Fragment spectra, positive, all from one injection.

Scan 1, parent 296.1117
(105.0696;4) = C8H9+
(132.0805;80) = C9H10N+
(178.0859;34) = C10H12NO2+
(250.1068;100) = C13H16NO4+ loss of CH2O2
(296.1113;31) = C14H18NO6+ precursor
Result: C14H18NO6+; most likely C14H17NO6 as [M+H]+. No structure assigned. Class: Carboxylic acids and derivatives. Confidence 0.80. RT = 1.3 min

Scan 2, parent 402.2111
(81.0336;1)
(83.0491;1) = C5H7O+
(97.0283;2) = C5H5O2+
(99.0437;1)
(111.0440;1) = C6H7O2+
(113.0596;1) = C6H9O2+
(127.0388;1)
(176.1062;1)
(194.1173;2) = C11H16NO2+
(226.1434;7) = C12H20NO3+
(282.1686;2) = C15H24NO4+
(296.1842;1)
(298.1653;1)
(320.1478;2) = C17H22NO5+ loss of C2H10O3
(329.0992;1)
(343.1146;1)
(352.1752;7) = C18H26NO6+ loss of CH6O2
(361.1256;11)
(370.1854;12) = C18H28NO7+ loss of CH4O
(384.2010;30) = C19H30NO7+ loss of H2O
(393.1999;1)
(402.2115;100) = C19H32NO8+ precursor
Result: C19H32NO8+; most likely C19H31NO8 as [M+H]+. No structure assigned. Confidence 0.76. RT = 1.4 min

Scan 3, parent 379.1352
(86.0598;1)
(329.0990;13)
(347.1095;76) = C16H20NaO7+ loss of CH4O
(361.1252;10) = C17H22NaO7+ loss of H2O
(379.1348;100) = C17H24NaO8+ precursor
Result: Tentative composition C17H24NaO8+. Confidence 0.84. RT = 1.5 min

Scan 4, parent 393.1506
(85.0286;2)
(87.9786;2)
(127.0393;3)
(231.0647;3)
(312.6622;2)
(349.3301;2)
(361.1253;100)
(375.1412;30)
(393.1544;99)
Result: Mass differences fit H2O to 375.1412, CH4O to 361.1253. Formula candidates: C18H26NaO8+ 0.46; C13H30O11P+ 0.15. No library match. RT = 2.1 min

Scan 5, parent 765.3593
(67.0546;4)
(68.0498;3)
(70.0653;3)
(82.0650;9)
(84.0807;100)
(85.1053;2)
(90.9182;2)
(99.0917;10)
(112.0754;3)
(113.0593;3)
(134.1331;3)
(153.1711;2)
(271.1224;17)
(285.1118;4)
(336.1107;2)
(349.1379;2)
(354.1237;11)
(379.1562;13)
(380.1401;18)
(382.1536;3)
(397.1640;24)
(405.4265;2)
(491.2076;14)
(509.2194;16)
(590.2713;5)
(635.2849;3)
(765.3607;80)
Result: Low-mass fragments fit 99.0917 C5H11N2+, 84.0807 C5H10N+, 82.0650 C5H8N+. Commonly read as 84.0807 (lysine or pipecolate immonium), though other structures fit. Formula: undetermined. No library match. RT = 2.1 min

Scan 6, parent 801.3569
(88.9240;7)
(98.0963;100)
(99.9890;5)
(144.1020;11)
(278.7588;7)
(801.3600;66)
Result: Low-mass fragments fit 144.1020 C7H14NO2+, 98.0963 C6H12N+. Formula: undetermined. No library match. RT = 2.2 min

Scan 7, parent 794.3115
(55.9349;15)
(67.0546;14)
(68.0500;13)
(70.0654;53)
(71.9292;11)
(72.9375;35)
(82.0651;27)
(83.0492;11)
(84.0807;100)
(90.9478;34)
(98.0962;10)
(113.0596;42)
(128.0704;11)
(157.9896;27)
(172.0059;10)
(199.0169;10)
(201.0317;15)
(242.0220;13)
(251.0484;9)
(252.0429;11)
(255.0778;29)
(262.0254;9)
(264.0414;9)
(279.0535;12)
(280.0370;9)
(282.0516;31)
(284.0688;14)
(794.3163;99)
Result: Low-mass fragments fit 128.0704 C6H10NO2+, 113.0596 C6H9O2+, 98.0962 C6H12N+, 84.0807 C5H10N+, 83.0492 C5H7O+, 82.0651 C5H8N+, 70.0654 C4H8N+, 67.0546 C5H7+. Commonly read as 84.0807 (lysine or pipecolate immonium), 70.0654 (proline immonium), though other structures fit. Formula: undetermined. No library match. RT = 2.2 min

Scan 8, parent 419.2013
(57.0702;5) = C4H9+
(67.0544;30) = C5H7+
(68.0496;7) = C4H6N+
(71.0493;8) = C4H7O+
(80.0495;9) = C5H6N+
(85.0647;24) = C5H9O+
(86.0599;15) = C4H8NO+
(95.0489;14) = C6H7O+
(97.0758;8) = C5H9N2+
(113.0594;100) = C6H9O2+
(114.0547;5) = C5H8NO2+
(114.0911;3)
(128.0703;9) = C6H10NO2+
(129.1019;14) = C6H13N2O+
(140.0702;10) = C7H10NO2+
(142.0859;20) = C7H12NO2+
(143.0811;5) = C6H11N2O2+
(146.0808;11) = C6H12NO3+
(157.0969;69) = C7H13N2O2+
(186.0756;4)
(200.0912;3)
(214.1069;13) = C10H16NO4+
(229.1178;12) = C10H17N2O4+
(272.1120;14) = C12H18NO6+
(274.1277;16) = C12H20NO6+
(289.1385;29) = C12H21N2O6+
(307.1488;18) = C12H23N2O7+
(419.2015;83) = C18H31N2O9+ precursor
Result: C18H31N2O9+; most likely C18H30N2O9 as [M+H]+. No structure assigned. Confidence 0.78. RT = 2.3 min

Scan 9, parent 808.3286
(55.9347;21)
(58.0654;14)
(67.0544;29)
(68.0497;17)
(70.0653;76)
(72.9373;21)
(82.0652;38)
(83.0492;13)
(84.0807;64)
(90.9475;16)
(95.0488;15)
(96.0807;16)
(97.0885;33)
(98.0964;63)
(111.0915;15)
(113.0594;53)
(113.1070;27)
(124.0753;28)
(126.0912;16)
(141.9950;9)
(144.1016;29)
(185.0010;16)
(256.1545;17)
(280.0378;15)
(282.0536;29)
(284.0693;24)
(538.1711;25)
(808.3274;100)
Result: Low-mass fragments fit 144.1016 C7H14NO2+, 126.0912 C7H12NO+, 124.0753 C7H10NO+, 113.1070 C6H13N2+, 113.0594 C6H9O2+, 111.0915 C6H11N2+, 98.0964 C6H12N+, 96.0807 C6H10N+, 95.0488 C6H7O+, 84.0807 C5H10N+, 83.0492 C5H7O+, 82.0652 C5H8N+, 70.0653 C4H8N+, 68.0497 C4H6N+, 67.0544 C5H7+, 58.0654 C3H8N+. Commonly read as 84.0807 (lysine or pipecolate immonium), 70.0653 (proline immonium), though other structures fit. Formula: undetermined. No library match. RT = 2.4 min

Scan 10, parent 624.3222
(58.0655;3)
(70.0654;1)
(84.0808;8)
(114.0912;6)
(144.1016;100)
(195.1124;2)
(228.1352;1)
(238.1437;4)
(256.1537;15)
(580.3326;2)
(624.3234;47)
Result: Formula candidates: C28H50NO14+ 0.54. If C28H50NO14+: fragment formulas: 256.1537 C13H22NO4+, 238.1437 C13H20NO3+. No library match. RT = 2.4 min

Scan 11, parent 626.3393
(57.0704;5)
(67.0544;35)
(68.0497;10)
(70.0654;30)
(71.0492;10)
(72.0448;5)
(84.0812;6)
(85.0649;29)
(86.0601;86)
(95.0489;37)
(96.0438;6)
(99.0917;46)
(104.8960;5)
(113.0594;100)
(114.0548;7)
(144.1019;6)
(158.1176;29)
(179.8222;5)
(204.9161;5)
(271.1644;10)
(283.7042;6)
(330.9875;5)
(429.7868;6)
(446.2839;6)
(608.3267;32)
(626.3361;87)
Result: Formula candidates: C32H49N3NaO8+ 0.55; C38H45FN3O4+ 0.34. If right, neutral C32H49N3O8, [M+Na]+. If C32H49N3NaO8+: main product ions: 271.1644 C13H23N2O4+, 158.1176 C8H16NO2+, 144.1019 C7H14NO2+, 114.0548 C5H8NO2+, 113.0594 C6H9O2+, 99.0917 C5H11N2+, 96.0438 C5H6NO+, 95.0489 C6H7O+, 86.0601 C4H8NO+, 85.0649 C5H9O+, 84.0812 C5H10N+, 72.0448 C3H6NO+, 71.0492 C4H7O+, 70.0654 C4H8N+, 68.0497 C4H6N+, 67.0544 C5H7+, 57.0704 C4H9+. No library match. RT = 2.5 min

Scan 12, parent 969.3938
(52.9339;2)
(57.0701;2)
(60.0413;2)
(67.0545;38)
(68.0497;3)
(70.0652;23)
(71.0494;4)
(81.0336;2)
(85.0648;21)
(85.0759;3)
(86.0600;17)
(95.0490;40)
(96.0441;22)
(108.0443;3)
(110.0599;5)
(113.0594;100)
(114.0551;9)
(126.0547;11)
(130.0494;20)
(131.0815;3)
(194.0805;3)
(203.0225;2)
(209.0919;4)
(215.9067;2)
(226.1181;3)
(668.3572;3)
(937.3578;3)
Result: Low-mass fragments fit 130.0494 C5H8NO3+, 126.0547 C6H8NO2+, 114.0551 C5H8NO2+, 113.0594 C6H9O2+, 110.0599 C6H8NO+, 96.0441 C5H6NO+, 95.0490 C6H7O+, 86.0600 C4H8NO+, 85.0648 C5H9O+, 70.0652 C4H8N+, 67.0545 C5H7+. Commonly read as 70.0652 (proline immonium), though other structures fit. Formula: undetermined. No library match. RT = 2.6 min

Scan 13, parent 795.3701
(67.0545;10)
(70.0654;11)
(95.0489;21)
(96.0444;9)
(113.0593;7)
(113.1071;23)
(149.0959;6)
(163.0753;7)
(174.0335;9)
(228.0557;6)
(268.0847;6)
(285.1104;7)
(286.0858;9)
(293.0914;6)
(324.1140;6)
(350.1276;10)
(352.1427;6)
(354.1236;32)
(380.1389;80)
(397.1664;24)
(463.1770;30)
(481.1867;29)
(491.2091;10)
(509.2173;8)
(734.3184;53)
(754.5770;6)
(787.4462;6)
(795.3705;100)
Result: Low-mass fragments fit 149.0959 C10H13O+, 113.1071 C6H13N2+, 113.0593 C6H9O2+, 96.0444 C5H6NO+, 95.0489 C6H7O+, 70.0654 C4H8N+, 67.0545 C5H7+. Formula: undetermined. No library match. RT = 2.7 min

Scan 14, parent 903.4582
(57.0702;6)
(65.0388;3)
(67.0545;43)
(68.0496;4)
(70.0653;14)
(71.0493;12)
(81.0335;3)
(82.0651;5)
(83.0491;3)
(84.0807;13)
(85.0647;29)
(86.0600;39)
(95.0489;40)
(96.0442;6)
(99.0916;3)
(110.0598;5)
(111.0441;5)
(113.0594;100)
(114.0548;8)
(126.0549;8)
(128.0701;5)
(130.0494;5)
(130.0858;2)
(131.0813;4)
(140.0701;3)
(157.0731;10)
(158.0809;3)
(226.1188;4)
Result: Low-mass fragments fit 128.0701 C6H10NO2+, 126.0549 C6H8NO2+, 114.0548 C5H8NO2+, 113.0594 C6H9O2+, 96.0442 C5H6NO+, 95.0489 C6H7O+, 86.0600 C4H8NO+, 85.0647 C5H9O+, 84.0807 C5H10N+, 82.0651 C5H8N+, 71.0493 C4H7O+, 70.0653 C4H8N+, 67.0545 C5H7+, 57.0702 C4H9+. Formula: undetermined. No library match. RT = 2.7 min

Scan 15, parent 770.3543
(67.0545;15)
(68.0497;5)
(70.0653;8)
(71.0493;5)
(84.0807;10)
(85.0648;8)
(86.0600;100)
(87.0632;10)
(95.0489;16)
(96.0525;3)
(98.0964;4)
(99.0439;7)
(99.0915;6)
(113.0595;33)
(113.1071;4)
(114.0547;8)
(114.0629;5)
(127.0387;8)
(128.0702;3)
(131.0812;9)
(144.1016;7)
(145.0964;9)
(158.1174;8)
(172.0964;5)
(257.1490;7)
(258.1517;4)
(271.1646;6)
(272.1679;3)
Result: Low-mass fragments fit 158.1174 C8H16NO2+, 145.0964 C6H13N2O2+, 144.1016 C7H14NO2+, 131.0812 C5H11N2O2+, 127.0387 C6H7O3+, 114.0547 C5H8NO2+, 113.0595 C6H9O2+, 99.0915 C5H11N2+, 99.0439 C5H7O2+, 95.0489 C6H7O+, 86.0600 C4H8NO+, 85.0648 C5H9O+, 84.0807 C5H10N+, 70.0653 C4H8N+, 67.0545 C5H7+. Formula: undetermined. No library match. RT = 2.7 min

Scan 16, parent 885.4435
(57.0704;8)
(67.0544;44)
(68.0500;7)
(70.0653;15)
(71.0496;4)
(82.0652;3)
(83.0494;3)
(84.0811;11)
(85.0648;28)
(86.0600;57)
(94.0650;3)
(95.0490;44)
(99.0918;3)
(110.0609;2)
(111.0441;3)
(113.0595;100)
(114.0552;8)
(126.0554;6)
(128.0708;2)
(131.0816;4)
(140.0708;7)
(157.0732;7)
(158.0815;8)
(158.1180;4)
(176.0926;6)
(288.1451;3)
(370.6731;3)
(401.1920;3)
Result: Low-mass fragments fit 140.0708 C7H10NO2+, 114.0552 C5H8NO2+, 113.0595 C6H9O2+, 95.0490 C6H7O+, 86.0600 C4H8NO+, 85.0648 C5H9O+, 84.0811 C5H10N+, 70.0653 C4H8N+, 67.0544 C5H7+. Commonly read as 70.0653 (proline immonium), though other structures fit. Formula: undetermined. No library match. RT = 2.8 min

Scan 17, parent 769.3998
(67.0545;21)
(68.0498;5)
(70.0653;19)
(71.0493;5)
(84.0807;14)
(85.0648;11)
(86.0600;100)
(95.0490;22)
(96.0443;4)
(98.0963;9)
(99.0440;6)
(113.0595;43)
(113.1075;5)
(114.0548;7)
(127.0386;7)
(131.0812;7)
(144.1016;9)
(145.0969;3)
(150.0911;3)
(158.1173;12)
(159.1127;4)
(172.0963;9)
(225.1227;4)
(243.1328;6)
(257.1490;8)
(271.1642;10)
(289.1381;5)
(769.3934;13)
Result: Low-mass fragments fit 172.0963 C8H14NO3+, 158.1173 C8H16NO2+, 144.1016 C7H14NO2+, 131.0812 C5H11N2O2+, 127.0386 C6H7O3+, 114.0548 C5H8NO2+, 113.1075 C6H13N2+, 113.0595 C6H9O2+, 99.0440 C5H7O2+, 98.0963 C6H12N+, 95.0490 C6H7O+, 86.0600 C4H8NO+, 85.0648 C5H9O+, 84.0807 C5H10N+, 71.0493 C4H7O+, 70.0653 C4H8N+, 68.0498 C4H6N+, 67.0545 C5H7+. Commonly read as 70.0653 (proline immonium), though other structures fit. Formula: undetermined. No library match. RT = 2.8 min

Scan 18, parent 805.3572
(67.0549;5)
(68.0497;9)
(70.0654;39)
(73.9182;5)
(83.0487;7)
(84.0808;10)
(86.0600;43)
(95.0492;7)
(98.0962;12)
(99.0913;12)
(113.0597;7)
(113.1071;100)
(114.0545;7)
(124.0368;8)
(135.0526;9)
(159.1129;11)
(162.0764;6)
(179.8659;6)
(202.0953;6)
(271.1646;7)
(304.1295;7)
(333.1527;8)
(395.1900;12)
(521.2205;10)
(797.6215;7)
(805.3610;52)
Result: Low-mass fragments fit 159.1129 C7H15N2O2+, 114.0545 C5H8NO2+, 113.1071 C6H13N2+, 113.0597 C6H9O2+, 99.0913 C5H11N2+, 98.0962 C6H12N+, 95.0492 C6H7O+, 86.0600 C4H8NO+, 84.0808 C5H10N+, 83.0487 C5H7O+, 70.0654 C4H8N+, 68.0497 C4H6N+. Commonly read as 70.0654 (proline immonium), though other structures fit. Formula: undetermined. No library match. RT = 2.8 min

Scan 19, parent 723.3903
(60.0131;4)
(62.9016;4)
(67.0545;24) = C5H7+
(68.0496;4) = C4H6N+
(70.0654;13) = C4H8N+
(84.0809;10) = C5H10N+
(85.0649;30) = C5H9O+
(86.0599;47) = C4H8NO+
(95.0490;6) = C6H7O+
(99.0917;28) = C5H11N2+
(113.0595;100) = C6H9O2+
(114.0546;21) = C5H8NO2+
(118.0641;8) = C8H8N+
(145.0971;7) = C6H13N2O2+
(226.1187;54) = C10H16N3O3+
(386.2293;35)
(395.3809;6)
(401.3524;6) = C26H45N2O+
(723.3857;31) = C34H55N6O11+ precursor
Result: Tentative composition C34H55N6O11+. Confidence 0.59. RT = 2.8 min

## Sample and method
Organisms in the study include: Phaeomoniella chlamydospora, Phaeoacremonium aleophilum, Eutypa lata
MS platform: Q Exactive
Material: fungal culture extract
Data set: Fungal Siderophores
Accession: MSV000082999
